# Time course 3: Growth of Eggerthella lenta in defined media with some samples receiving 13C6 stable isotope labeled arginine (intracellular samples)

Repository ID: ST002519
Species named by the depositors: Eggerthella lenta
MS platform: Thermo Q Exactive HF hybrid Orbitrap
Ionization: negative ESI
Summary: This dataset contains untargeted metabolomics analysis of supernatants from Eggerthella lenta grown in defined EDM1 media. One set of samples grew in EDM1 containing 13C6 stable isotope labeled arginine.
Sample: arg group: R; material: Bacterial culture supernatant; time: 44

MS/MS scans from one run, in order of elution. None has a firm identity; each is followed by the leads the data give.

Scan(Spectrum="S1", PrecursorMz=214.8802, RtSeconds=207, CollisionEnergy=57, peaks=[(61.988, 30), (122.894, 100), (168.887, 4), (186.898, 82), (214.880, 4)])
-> Reads as inorganic or metal-containing ion. Estimated probability 0.80.

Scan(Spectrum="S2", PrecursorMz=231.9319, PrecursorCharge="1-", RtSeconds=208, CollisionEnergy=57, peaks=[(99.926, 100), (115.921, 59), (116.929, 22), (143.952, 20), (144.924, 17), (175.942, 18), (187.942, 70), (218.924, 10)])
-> Reads as inorganic or metal-containing ion. Estimated probability 0.80.

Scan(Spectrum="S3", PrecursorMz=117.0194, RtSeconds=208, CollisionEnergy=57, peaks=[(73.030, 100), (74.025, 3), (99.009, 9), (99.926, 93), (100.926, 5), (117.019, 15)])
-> Likely Succinic acid, O=C(O)CCC(=O)O (C4H6O4, [M-H]-). Estimated probability 0.75.
Ranked candidates for C4H6O4 [M-H]-: Succinic acid, O=C(O)CCC(=O)O, p=0.75; other, p=0.25
Peak formulas, by exact mass: 73.030 C3H5O2- loss of CO2; 99.009 C4H3O3- loss of H2O; 117.019 C4H5O4- precursor

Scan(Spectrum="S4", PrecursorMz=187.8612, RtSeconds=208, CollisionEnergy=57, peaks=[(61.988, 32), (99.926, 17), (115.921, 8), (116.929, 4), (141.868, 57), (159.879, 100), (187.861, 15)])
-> Reads as inorganic or metal-containing ion. Estimated probability 0.80.

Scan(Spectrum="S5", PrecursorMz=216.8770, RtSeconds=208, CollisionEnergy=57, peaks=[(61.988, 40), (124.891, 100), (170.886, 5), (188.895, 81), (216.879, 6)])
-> Reads as inorganic or metal-containing ion. Estimated probability 0.80.

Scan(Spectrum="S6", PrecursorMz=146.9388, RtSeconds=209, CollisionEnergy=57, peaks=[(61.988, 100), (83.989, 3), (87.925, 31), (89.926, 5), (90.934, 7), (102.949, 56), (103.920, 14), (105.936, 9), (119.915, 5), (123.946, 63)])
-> Reads as inorganic or metal-containing ion. Estimated probability 0.80.

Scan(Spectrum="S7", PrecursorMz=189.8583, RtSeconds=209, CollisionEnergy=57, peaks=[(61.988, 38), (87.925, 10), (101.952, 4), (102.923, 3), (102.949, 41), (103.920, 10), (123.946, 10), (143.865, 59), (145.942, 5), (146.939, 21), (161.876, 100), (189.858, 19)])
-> Reads as inorganic or metal-containing ion. Estimated probability 0.80.

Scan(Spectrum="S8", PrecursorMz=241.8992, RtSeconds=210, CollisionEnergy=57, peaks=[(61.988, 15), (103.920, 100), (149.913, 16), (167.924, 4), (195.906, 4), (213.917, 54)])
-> Reads as inorganic or metal-containing ion. Estimated probability 0.80.

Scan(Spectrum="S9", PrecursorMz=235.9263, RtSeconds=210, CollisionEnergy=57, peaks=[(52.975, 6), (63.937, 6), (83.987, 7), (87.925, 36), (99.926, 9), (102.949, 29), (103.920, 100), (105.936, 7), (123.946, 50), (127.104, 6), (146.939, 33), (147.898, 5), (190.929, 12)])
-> Reads as inorganic or metal-containing ion. Estimated probability 0.80.

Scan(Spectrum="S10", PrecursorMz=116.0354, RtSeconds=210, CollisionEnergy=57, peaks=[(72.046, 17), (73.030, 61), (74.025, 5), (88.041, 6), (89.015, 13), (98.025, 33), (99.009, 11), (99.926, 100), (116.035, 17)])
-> The ion is C4H6NO3-. Estimated probability 1.00. The spectrum may be mixed.
Peak formulas, by exact mass: 72.046 C3H6NO- loss of CO2; 73.030 C3H5O2- loss of HNCO; 74.025 C2H4NO2- loss of C2H2O; 88.041 C3H6NO2- loss of CO; 98.025 C4H4NO2- loss of H2O; 99.009 C4H3O3- loss of NH3; 116.035 C4H6NO3- precursor

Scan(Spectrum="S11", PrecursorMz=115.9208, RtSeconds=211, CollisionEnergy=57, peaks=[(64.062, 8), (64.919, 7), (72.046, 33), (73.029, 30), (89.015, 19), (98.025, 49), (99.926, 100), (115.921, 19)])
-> No confident formula. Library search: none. The spectrum may be mixed.

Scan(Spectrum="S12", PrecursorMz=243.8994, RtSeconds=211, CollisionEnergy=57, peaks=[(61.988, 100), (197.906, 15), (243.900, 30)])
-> Reads as inorganic or metal-containing ion. A better scan would help confirm this. Estimated probability 0.78.

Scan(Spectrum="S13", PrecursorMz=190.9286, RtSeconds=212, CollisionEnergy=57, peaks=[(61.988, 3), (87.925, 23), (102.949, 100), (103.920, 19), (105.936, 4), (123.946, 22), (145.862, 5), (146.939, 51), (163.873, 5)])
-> Reads as inorganic or metal-containing ion. Estimated probability 0.80.

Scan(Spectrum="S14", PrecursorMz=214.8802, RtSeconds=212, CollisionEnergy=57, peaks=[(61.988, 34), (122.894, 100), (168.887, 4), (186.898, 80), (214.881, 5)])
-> Reads as inorganic or metal-containing ion. Estimated probability 0.80.

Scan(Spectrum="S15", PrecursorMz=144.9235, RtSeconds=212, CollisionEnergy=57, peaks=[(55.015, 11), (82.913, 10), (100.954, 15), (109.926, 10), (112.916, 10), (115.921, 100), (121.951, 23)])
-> Reads as inorganic or metal-containing ion. Estimated probability 0.80.

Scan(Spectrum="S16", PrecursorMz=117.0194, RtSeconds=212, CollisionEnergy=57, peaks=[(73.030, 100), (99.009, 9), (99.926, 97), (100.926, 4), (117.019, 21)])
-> Likely Succinic acid, O=C(O)CCC(=O)O (C4H6O4, [M-H]-). Estimated probability 0.75.
Ranked candidates for C4H6O4 [M-H]-: Succinic acid, O=C(O)CCC(=O)O, p=0.75; other, p=0.25
Peak formulas, by exact mass: 73.030 C3H5O2- loss of CO2; 99.009 C4H3O3- loss of H2O; 117.019 C4H5O4- precursor

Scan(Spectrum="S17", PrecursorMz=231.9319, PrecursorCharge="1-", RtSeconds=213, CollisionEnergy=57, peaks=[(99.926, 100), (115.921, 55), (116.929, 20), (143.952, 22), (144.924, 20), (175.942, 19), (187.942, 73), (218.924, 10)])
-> Reads as inorganic or metal-containing ion. Estimated probability 0.80.

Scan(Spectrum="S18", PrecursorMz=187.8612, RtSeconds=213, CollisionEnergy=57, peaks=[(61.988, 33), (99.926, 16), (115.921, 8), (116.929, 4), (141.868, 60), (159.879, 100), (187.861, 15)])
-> Reads as inorganic or metal-containing ion. Estimated probability 0.80.

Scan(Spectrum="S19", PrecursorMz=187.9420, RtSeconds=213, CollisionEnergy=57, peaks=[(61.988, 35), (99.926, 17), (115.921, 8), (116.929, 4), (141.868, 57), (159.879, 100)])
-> Reads as inorganic or metal-containing ion. Estimated probability 0.80. The spectrum may be mixed.

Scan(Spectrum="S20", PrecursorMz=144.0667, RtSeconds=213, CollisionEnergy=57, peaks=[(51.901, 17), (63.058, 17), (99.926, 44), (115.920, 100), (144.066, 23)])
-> The ion is C6H10NO3-. A better scan would help confirm this. Much of the strong signal is not assigned to this ion.

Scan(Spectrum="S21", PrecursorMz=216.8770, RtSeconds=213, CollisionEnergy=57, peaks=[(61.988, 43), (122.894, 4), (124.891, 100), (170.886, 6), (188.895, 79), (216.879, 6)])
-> Reads as inorganic or metal-containing ion. Estimated probability 0.80.

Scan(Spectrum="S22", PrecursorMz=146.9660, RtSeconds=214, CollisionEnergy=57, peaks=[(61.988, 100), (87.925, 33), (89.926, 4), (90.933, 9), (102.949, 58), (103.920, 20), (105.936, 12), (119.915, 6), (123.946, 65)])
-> Reads as inorganic or metal-containing ion. Estimated probability 0.80. The spectrum may be mixed.

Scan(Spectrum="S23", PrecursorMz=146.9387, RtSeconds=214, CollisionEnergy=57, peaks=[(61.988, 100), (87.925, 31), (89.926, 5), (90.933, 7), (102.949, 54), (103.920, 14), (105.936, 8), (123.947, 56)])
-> Reads as inorganic or metal-containing ion. Estimated probability 0.80.

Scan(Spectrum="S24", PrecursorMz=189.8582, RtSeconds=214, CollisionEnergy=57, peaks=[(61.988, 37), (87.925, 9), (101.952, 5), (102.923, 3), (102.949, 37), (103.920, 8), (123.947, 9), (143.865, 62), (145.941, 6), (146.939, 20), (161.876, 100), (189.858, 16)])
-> Reads as inorganic or metal-containing ion. Estimated probability 0.80.

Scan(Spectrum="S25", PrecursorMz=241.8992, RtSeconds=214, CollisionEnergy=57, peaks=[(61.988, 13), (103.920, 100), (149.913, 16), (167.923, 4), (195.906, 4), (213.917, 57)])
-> Reads as inorganic or metal-containing ion. Estimated probability 0.80.

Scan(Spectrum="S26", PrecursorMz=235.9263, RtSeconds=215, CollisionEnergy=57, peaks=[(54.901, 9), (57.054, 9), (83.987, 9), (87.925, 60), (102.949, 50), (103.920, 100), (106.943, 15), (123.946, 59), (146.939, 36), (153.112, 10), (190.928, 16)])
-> Reads as inorganic or metal-containing ion. Estimated probability 0.80.

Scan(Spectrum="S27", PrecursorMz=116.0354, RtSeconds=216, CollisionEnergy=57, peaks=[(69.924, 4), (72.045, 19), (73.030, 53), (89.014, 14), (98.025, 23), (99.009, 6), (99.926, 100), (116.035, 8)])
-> The ion is C4H6NO3-. The spectrum may be mixed.

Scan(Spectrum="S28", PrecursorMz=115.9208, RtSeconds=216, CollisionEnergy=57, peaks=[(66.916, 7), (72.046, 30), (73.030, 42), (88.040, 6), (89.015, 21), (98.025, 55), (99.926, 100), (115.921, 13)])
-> No confident formula. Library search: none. The spectrum may be mixed.

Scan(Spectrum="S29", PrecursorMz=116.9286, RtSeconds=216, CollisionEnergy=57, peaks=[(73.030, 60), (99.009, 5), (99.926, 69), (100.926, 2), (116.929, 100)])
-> No confident formula. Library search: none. The spectrum may be mixed.
